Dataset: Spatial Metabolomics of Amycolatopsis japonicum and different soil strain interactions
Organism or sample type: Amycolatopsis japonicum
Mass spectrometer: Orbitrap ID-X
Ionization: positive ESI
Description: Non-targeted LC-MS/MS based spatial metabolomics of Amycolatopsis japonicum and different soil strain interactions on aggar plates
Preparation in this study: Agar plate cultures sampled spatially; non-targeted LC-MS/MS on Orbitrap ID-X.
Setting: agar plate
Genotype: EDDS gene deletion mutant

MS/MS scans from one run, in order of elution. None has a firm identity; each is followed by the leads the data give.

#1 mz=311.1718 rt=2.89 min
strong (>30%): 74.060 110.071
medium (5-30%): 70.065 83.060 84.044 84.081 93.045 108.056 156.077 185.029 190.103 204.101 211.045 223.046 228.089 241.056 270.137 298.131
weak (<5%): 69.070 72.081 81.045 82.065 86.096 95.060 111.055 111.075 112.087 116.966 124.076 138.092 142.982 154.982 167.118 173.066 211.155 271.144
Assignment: Ion C14H23N4O4+, likely [M+H]+ of C14H22N4O4; structure open. Class: Carboxylic acids and derivatives. A better scan would help confirm this.
Peaks: m/z 70.065 C4H8N+ | m/z 74.060 C3H8NO+ | m/z 83.060 C4H7N2+ | m/z 84.044 C4H6NO+ | m/z 84.081 C5H10N+ | m/z 93.045 C5H5N2+ | m/z 108.056 C5H6N3+ | m/z 110.071 C5H8N3+ | m/z 111.055 C5H7N2O+ | m/z 112.087 C5H10N3+ | m/z 156.077 C6H10N3O2+ | m/z 204.101 C12H14NO2+ | m/z 211.045 C7H7N4O4+ | m/z 228.089 C13H12N2O2+•

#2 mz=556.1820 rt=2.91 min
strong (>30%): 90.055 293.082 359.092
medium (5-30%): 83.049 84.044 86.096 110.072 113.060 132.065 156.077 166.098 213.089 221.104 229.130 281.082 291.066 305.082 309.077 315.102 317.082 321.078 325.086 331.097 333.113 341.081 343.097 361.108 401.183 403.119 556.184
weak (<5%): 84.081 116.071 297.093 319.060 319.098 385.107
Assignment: Small ions: 166.098 C8H12N3O+, 156.077 C6H10N3O2+, 132.065 C5H10NO3+, 113.060 C6H9O2+, 110.072 C5H8N3+, 90.055 C3H8NO2+, 86.096 C5H12N+, 84.044 C4H6NO+, 83.049 C5H7O+. No confident formula. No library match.

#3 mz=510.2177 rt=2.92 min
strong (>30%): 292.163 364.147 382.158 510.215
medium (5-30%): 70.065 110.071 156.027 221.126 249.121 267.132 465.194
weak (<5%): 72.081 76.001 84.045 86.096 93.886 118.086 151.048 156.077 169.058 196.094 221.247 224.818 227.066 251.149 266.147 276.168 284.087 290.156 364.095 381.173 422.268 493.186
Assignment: Ion formula probably C20H33N5NaO9+.
Peaks: m/z 70.065 C4H8N+ | m/z 110.071 C5H8N3+ | m/z 156.027 C4H7NNaO4+ | m/z 156.077 C6H10N3O2+ | m/z 221.126 C10H18N2NaO2+ | m/z 249.121 C11H18N2NaO3+ | m/z 267.132 C11H20N2NaO4+ | m/z 292.163 C13H23N3NaO3+ | m/z 465.194 C19H30N4NaO8+ | m/z 510.215 C20H33N5NaO9+ (precursor)

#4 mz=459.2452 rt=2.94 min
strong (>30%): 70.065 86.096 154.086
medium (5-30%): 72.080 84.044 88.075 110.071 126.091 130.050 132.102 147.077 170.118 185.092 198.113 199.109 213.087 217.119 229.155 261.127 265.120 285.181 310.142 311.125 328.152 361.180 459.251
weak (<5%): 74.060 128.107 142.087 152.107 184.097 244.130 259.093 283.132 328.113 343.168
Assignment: Ion C20H35N4O8+, likely [M+H]+ of C20H34N4O8; structure open. A better scan would help confirm this.
Peaks: m/z 70.065 C4H8N+ | m/z 72.080 C4H10N+ | m/z 74.060 C3H8NO+ | m/z 84.044 C4H6NO+ | m/z 86.096 C5H12N+ | m/z 88.075 C4H10NO+ | m/z 110.071 C5H8N3+ | m/z 126.091 C7H12NO+ | m/z 130.050 C5H8NO3+ | m/z 132.102 C6H14NO2+ | m/z 142.087 C7H12NO2+ | m/z 147.077 C5H11N2O3+ | m/z 152.107 C9H14NO+ | m/z 154.086 C8H12NO2+ | m/z 170.118 C9H16NO2+ | m/z 185.092 C8H13N2O3+ | m/z 198.113 C10H16NO3+ | m/z 199.109 C9H15N2O3+ | m/z 213.087 C9H13N2O4+ | m/z 217.119 C9H17N2O4+ | m/z 229.155 C11H21N2O3+ | m/z 244.130 C10H18N3O4+ | m/z 259.093 C10H15N2O6+ | m/z 285.181 C14H25N2O4+

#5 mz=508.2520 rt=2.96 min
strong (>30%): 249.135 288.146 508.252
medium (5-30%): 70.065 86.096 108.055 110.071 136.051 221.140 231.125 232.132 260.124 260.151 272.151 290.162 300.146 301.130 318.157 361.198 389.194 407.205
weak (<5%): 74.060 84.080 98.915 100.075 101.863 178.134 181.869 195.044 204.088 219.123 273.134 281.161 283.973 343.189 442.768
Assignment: Small ions: 110.071 C5H8N3+, 108.055 C5H6N3+, 86.096 C5H12N+, 70.065 C4H8N+. No confident formula. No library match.

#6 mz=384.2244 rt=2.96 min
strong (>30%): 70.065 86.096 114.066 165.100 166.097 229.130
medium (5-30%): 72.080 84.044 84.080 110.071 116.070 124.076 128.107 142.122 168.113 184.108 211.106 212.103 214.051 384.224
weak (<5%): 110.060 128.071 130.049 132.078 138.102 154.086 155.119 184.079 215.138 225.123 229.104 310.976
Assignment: Ion formula probably C17H30N5O5+.
Peaks: m/z 70.065 C4H8N+ | m/z 72.080 C4H10N+ | m/z 84.044 C4H6NO+ | m/z 84.080 C5H10N+ | m/z 86.096 C5H12N+ | m/z 110.071 C5H8N3+ | m/z 114.066 C4H8N3O+ | m/z 116.070 C5H10NO2+ | m/z 124.076 C7H10NO+ | m/z 128.071 C6H10NO2+ | m/z 128.107 C7H14NO+ | m/z 138.102 C7H12N3+ | m/z 142.122 C8H16NO+ | m/z 166.097 C8H12N3O+ | m/z 168.113 C8H14N3O+ | m/z 184.108 C8H14N3O2+ | m/z 211.106 C8H13N5O2+• | m/z 212.103 C9H14N3O3+ | m/z 229.130 C9H17N4O3+ | m/z 384.224 C17H30N5O5+ (precursor)

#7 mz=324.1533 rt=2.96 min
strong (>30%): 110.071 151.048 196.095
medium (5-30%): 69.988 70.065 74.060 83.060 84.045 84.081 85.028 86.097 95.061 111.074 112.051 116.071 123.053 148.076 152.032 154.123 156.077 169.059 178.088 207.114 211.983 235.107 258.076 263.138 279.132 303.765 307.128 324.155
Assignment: Ion formula probably C13H23N3NaO5+. Class: Carboxylic acids and derivatives.
Peaks: m/z 70.065 C4H8N+ | m/z 74.060 C3H8NO+ | m/z 83.060 C4H7N2+ | m/z 84.045 C4H6NO+ | m/z 84.081 C5H10N+ | m/z 85.028 C4H5O2+ | m/z 86.097 C5H12N+ | m/z 95.061 C5H7N2+ | m/z 110.071 C5H8N3+ | m/z 112.051 C4H6N3O+ | m/z 116.071 C5H10NO2+ | m/z 123.053 C4H8N2NaO+ | m/z 148.076 C9H10NO+ | m/z 151.048 C5H8N2NaO2+ | m/z 152.032 C5H7NNaO3+ | m/z 154.123 C9H16NO+ | m/z 156.077 C6H10N3O2+ | m/z 169.059 C5H10N2NaO3+ | m/z 196.095 C8H15NNaO3+ | m/z 279.132 C12H20N2NaO4+ | m/z 324.155 C13H23N3NaO5+ (precursor)

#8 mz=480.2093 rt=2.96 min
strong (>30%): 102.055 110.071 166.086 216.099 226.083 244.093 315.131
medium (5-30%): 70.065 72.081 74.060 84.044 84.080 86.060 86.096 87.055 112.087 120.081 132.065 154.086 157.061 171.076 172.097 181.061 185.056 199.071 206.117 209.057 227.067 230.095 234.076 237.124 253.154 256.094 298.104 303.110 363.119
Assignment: Ion formula probably C21H30N5O8+.
Peaks: m/z 70.065 C4H8N+ | m/z 72.081 C4H10N+ | m/z 74.060 C3H8NO+ | m/z 84.044 C4H6NO+ | m/z 84.080 C5H10N+ | m/z 86.060 C4H8NO+ | m/z 86.096 C5H12N+ | m/z 87.055 C3H7N2O+ | m/z 102.055 C4H8NO2+ | m/z 110.071 C5H8N3+ | m/z 112.087 C5H10N3+ | m/z 120.081 C8H10N+ | m/z 132.065 C5H10NO3+ | m/z 154.086 C8H12NO2+ | m/z 157.061 C6H9N2O3+ | m/z 166.086 C9H12NO2+ | m/z 171.076 C7H11N2O3+ | m/z 172.097 C8H14NO3+ | m/z 181.061 C8H9N2O3+ | m/z 185.056 C7H9N2O4+ | m/z 199.071 C8H11N2O4+ | m/z 206.117 C12H16NO2+ | m/z 216.099 C8H14N3O4+ | m/z 226.083 C9H12N3O4+ | m/z 227.067 C9H11N2O5+ | m/z 244.093 C9H14N3O5+ | m/z 253.154 C13H21N2O3+ | m/z 256.094 C12H16O6+• | m/z 363.119 C17H19N2O7+

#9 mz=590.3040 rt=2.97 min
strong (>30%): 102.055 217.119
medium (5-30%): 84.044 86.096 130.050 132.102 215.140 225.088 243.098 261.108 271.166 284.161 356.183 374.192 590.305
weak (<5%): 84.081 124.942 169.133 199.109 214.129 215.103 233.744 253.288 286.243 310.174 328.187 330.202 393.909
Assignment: Small ions: 132.102 C6H14NO2+, 130.050 C5H8NO3+, 102.055 C4H8NO2+, 86.096 C5H12N+, 84.044 C4H6NO+. Possible markers: 86.096 (leucine or isoleucine immonium), 84.044 (glutamate or glutamine fragment). No confident formula. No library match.

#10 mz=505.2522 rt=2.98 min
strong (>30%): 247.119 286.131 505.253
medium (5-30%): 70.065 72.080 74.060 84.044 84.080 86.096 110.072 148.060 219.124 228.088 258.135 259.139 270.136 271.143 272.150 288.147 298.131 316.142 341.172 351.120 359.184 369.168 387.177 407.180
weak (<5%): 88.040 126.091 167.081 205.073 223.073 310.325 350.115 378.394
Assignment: Small ions: 110.072 C5H8N3+, 86.096 C5H12N+, 84.080 C5H10N+, 84.044 C4H6NO+, 74.060 C3H8NO+, 72.080 C4H10N+, 70.065 C4H8N+. Possible markers: 86.096 (leucine or isoleucine immonium). No confident formula. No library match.

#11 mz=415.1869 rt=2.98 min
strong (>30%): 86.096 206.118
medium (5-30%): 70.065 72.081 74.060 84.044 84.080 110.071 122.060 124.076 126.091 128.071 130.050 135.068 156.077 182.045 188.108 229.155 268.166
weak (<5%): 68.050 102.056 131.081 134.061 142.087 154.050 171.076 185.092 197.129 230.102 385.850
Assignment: Ion formula probably C22H27N2O6+.
Peaks: m/z 70.065 C4H8N+ | m/z 72.081 C4H10N+ | m/z 74.060 C3H8NO+ | m/z 84.044 C4H6NO+ | m/z 84.080 C5H10N+ | m/z 86.096 C5H12N+ | m/z 102.056 C4H8NO2+ | m/z 122.060 C7H8NO+ | m/z 124.076 C7H10NO+ | m/z 126.091 C7H12NO+ | m/z 128.071 C6H10NO2+ | m/z 130.050 C5H8NO3+ | m/z 131.081 C5H11N2O2+ | m/z 135.068 C8H9NO+• | m/z 154.050 C7H8NO3+ | m/z 182.045 C8H8NO4+ | m/z 185.092 C8H13N2O3+ | m/z 188.108 C12H14NO+ | m/z 206.118 C12H16NO2+ | m/z 229.155 C11H21N2O3+ | m/z 230.102 C10H16NO5+

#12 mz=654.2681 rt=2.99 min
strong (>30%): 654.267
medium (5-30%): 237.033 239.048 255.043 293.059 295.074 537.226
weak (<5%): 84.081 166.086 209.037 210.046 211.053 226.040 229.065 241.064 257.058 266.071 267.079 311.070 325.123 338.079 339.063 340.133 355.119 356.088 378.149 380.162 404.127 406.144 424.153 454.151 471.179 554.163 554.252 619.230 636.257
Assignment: Neutral losses: H2O to 636.257, H2O + NH3 to 619.230. Small ions: 84.081 C5H10N+. Possible markers: 84.081 (lysine or pipecolate immonium). No confident formula. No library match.

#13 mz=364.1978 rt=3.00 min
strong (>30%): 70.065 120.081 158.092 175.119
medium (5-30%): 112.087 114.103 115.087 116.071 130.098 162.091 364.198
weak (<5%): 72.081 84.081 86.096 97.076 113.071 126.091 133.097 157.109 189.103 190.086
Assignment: Tentatively CC(=O)NC(Cc1ccccc1)C(=O)NC(CCCN=C(N)N)C(=O)O or a related isomer (C17H25N5O4, [M+H]+).
Peaks: m/z 70.065 C4H8N+ | m/z 112.087 C5H10N3+ | m/z 114.103 C5H12N3+ | m/z 115.087 C5H11N2O+ | m/z 116.071 C5H10NO2+ | m/z 120.081 C8H10N+ | m/z 130.098 C5H12N3O+ | m/z 158.092 C6H12N3O2+ | m/z 162.091 C10H12NO+ | m/z 175.119 C6H15N4O2+ | m/z 364.198 C17H26N5O4+ (precursor)
Candidates for C17H25N5O4 [M+H]+, with the chance of each: CC(=O)NC(Cc1ccccc1)C(=O)NC(CCCN=C(N)N)C(=O)O, p=0.55 | not listed, p=0.45

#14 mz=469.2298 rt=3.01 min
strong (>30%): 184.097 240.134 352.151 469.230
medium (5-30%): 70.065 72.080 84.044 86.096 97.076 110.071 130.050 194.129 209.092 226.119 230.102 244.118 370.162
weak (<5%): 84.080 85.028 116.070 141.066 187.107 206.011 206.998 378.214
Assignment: Ion formula probably C21H33N4O8+. Another ion of the same compound would help confirm this.
Peaks: m/z 70.065 C4H8N+ | m/z 72.080 C4H10N+ | m/z 84.044 C4H6NO+ | m/z 84.080 C5H10N+ | m/z 86.096 C5H12N+ | m/z 97.076 C5H9N2+ | m/z 110.071 C5H8N3+ | m/z 130.050 C5H8NO3+ | m/z 141.066 C6H9N2O2+ | m/z 184.097 C9H14NO3+ | m/z 194.129 C10H16N3O+ | m/z 209.092 C10H13N2O3+ | m/z 226.119 C10H16N3O3+ | m/z 230.102 C10H16NO5+ | m/z 240.134 C11H18N3O3+ | m/z 244.118 C11H18NO5+ | m/z 352.151 C16H22N3O6+ | m/z 469.230 C21H33N4O8+ (precursor)

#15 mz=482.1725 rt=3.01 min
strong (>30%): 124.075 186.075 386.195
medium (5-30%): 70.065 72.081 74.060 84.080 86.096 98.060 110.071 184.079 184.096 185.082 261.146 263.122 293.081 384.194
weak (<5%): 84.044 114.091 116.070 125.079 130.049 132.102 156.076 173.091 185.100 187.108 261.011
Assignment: Neutral losses: H3PO4 to 384.194. Small ions: 124.075 C7H10NO+, 110.071 C5H8N3+, 98.060 C5H8NO+, 86.096 C5H12N+, 84.080 C5H10N+, 74.060 C3H8NO+, 72.081 C4H10N+, 70.065 C4H8N+. Possible markers: 70.065 (proline immonium). No confident formula. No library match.

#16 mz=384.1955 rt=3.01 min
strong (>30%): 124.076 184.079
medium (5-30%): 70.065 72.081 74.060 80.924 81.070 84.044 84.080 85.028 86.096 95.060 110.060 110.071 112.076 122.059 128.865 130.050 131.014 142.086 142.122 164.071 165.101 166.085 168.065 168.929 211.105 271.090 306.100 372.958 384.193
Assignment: Ion C18H30N3O4S+, likely [M+H]+ of C18H29N3O4S; structure open.
Peaks: m/z 70.065 C4H8N+ | m/z 72.081 C4H10N+ | m/z 74.060 C3H8NO+ | m/z 81.070 C6H9+ | m/z 84.044 C4H6NO+ | m/z 84.080 C5H10N+ | m/z 85.028 C4H5O2+ | m/z 86.096 C5H12N+ | m/z 95.060 C5H7N2+ | m/z 110.060 C6H8NO+ | m/z 110.071 C5H8N3+ | m/z 112.076 C6H10NO+ | m/z 122.059 C7H8NO+ | m/z 124.076 C7H10NO+ | m/z 130.050 C5H8NO3+ | m/z 142.086 C7H12NO2+ | m/z 142.122 C8H16NO+ | m/z 164.071 C9H10NO2+ | m/z 168.065 C8H10NO3+ | m/z 184.079 C9H14NOS+ | m/z 271.090 C15H15N2OS+ | m/z 384.193 C18H30N3O4S+ (precursor)
